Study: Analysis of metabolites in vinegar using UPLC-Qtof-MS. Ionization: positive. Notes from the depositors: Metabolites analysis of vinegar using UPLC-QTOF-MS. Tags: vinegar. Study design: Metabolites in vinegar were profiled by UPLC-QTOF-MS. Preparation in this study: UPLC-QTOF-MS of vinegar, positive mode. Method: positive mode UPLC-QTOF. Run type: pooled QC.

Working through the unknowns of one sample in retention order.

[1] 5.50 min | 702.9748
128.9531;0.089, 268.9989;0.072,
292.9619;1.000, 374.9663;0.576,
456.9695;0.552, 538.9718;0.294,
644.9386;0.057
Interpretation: Reads as salt cluster ion (C14H24O18Na8K+). A better scan would help confirm this. Estimated probability 0.76.

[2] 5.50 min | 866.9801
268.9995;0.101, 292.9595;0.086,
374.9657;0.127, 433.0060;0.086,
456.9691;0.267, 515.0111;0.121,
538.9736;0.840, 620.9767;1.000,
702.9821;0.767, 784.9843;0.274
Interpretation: Reads as salt cluster ion (C18H28O20F3Na9K+). Estimated probability 0.70.

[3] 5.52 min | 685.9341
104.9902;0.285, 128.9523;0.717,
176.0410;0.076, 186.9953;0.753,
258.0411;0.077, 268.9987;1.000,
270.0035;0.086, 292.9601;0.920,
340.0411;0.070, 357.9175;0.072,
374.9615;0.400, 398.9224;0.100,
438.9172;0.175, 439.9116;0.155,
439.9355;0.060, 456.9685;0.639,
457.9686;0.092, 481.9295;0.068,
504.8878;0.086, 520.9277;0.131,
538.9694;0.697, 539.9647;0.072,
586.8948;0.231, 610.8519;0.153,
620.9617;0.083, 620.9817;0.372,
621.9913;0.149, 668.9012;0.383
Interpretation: Reads as inorganic or metal-containing ion. Estimated probability 0.80.
